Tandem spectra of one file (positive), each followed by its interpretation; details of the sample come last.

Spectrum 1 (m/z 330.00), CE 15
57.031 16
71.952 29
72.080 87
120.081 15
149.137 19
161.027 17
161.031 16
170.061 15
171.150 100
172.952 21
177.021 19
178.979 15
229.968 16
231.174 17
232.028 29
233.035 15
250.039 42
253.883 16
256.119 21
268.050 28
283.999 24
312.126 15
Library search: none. No confident formula. It comes off at 6.9 min.

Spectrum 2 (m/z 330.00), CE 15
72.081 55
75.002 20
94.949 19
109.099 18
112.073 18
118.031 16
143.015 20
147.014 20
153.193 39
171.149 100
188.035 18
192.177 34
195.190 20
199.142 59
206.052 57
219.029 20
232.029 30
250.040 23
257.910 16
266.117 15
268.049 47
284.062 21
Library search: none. No confident formula. It comes off at 6.9 min.

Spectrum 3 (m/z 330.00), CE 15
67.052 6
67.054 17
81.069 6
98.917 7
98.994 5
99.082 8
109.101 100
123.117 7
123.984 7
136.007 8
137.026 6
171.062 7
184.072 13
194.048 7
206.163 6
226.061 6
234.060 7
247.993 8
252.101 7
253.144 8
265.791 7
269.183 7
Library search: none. No confident formula. It comes off at 7.2 min.

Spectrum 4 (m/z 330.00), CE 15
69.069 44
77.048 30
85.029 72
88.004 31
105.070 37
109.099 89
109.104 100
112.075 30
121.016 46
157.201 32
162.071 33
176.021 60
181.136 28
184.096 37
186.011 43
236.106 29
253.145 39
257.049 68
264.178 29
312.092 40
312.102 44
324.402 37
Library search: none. No confident formula. It comes off at 7.2 min.

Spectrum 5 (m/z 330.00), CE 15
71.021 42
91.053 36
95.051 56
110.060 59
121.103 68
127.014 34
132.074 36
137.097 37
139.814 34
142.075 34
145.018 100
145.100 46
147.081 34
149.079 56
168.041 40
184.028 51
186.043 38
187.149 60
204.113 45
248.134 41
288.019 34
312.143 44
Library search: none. No confident formula. It comes off at 7.5 min.

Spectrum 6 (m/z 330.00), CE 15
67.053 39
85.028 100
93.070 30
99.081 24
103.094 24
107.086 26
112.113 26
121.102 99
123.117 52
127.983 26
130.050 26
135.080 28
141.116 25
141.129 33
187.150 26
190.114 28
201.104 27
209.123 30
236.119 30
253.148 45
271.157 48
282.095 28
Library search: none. No confident formula. It comes off at 7.5 min.

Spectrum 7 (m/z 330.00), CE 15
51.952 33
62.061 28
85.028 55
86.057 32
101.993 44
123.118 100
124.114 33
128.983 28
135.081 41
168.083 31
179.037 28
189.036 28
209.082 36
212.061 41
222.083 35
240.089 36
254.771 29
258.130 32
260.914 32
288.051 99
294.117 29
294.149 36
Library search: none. No confident formula. It comes off at 7.6 min.

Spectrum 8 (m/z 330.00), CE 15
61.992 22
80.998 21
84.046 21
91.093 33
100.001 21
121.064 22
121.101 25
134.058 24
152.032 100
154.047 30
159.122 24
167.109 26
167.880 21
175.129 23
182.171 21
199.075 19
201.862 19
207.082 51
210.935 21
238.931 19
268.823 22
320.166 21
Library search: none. No confident formula. It comes off at 7.7 min.

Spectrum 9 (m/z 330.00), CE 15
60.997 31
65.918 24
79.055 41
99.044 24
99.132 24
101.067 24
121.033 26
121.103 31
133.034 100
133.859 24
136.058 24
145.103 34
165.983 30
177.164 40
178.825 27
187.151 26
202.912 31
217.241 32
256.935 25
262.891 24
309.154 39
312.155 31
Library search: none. No confident formula. It comes off at 8.1 min.

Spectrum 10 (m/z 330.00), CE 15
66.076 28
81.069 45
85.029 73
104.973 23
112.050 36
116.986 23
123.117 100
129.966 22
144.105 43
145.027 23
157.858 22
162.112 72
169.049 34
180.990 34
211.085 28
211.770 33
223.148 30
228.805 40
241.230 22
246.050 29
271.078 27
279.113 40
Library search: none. No confident formula. It comes off at 8.3 min.

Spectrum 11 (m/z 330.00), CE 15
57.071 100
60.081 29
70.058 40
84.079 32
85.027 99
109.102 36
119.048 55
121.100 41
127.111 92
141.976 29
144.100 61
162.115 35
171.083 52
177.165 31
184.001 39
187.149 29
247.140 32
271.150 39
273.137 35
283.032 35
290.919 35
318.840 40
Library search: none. No confident formula. It comes off at 8.7 min.

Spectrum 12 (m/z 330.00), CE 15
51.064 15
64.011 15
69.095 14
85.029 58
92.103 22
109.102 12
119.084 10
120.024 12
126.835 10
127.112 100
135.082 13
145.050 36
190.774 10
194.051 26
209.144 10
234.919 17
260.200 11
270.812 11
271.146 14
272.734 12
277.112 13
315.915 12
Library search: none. No confident formula. It comes off at 8.7 min.

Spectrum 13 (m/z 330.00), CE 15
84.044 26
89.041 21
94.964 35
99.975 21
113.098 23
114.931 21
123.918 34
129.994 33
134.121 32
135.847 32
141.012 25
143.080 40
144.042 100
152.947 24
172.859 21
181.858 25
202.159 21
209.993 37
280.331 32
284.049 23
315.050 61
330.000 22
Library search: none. No confident formula. It comes off at 8.8 min.

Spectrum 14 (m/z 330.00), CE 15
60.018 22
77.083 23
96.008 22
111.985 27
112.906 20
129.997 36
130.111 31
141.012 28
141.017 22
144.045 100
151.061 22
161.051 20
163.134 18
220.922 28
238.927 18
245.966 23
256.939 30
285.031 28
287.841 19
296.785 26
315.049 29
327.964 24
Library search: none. No confident formula. It comes off at 8.9 min.

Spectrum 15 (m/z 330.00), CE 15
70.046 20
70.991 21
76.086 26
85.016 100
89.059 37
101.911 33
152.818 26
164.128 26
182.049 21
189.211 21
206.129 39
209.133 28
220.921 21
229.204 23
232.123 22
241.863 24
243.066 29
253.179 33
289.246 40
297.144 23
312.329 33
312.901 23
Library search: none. No confident formula. It comes off at 11.0 min.

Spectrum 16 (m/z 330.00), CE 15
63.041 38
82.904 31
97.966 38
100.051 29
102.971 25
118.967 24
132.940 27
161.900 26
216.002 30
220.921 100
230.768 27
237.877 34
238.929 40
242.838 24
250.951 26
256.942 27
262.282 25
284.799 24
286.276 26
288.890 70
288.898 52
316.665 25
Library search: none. No confident formula. It comes off at 14.7 min.

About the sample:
Instrument: Waters SYNAPT G2-S
